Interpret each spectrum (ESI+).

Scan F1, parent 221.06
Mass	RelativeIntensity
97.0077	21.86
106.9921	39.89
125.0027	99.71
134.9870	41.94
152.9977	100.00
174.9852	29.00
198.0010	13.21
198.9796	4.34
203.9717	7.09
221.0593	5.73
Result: No confident match or formula. Retention 1.1 min.

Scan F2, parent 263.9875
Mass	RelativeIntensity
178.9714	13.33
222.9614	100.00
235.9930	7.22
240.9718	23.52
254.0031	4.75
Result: Reads as inorganic or metal-containing ion. (p = 0.80). Retention 1.1 min.

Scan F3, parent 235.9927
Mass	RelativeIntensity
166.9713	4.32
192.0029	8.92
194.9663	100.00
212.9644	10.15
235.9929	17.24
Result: Reads as inorganic or metal-containing ion. (p = 0.80). Retention 1.3 min.

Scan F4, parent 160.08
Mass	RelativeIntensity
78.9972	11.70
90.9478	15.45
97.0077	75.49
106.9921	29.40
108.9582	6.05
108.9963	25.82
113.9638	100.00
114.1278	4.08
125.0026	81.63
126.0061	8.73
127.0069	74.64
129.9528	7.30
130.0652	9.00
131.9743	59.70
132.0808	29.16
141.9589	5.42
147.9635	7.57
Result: Unknown. Retention 1.2 min.

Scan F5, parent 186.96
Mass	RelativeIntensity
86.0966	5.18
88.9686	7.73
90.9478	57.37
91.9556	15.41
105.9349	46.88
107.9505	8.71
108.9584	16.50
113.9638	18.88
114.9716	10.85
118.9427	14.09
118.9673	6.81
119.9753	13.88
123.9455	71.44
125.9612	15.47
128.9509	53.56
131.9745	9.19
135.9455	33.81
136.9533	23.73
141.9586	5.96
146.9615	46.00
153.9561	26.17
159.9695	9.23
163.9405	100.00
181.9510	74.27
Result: Reads as inorganic or metal-containing ion. (p = 0.80). Retention 1.1 min.

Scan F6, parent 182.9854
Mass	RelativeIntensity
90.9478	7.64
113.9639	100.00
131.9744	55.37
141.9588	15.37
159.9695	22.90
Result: Reads as inorganic or metal-containing ion. (p = 0.80). Retention 1.2 min.

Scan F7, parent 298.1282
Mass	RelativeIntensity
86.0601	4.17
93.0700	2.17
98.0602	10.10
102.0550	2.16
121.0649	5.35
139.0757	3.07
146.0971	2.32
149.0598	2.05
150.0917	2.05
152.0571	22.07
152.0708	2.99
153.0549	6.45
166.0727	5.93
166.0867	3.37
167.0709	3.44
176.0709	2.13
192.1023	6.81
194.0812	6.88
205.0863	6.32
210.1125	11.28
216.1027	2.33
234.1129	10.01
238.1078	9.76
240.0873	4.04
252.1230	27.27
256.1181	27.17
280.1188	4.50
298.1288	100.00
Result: Small ions: 146.0971 C10H12N+, 102.0550 C4H8NO2+, 93.0700 C7H9+, 86.0601 C4H8NO+. Retention 1.4 min.

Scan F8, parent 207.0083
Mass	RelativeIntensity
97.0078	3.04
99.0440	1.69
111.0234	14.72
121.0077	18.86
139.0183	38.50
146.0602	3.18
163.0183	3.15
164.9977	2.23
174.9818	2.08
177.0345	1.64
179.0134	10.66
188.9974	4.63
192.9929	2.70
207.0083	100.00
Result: Unknown. Retention 1.2 min.

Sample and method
Source given for the study: Pseudonitzschia
MS platform: Q-Exactive
This injection: material: coastal seawater dissolved organic matter; setting: coastal seawater site; extract: unfiltered
Study: Pseudonitzschia Metabolomes
Accession: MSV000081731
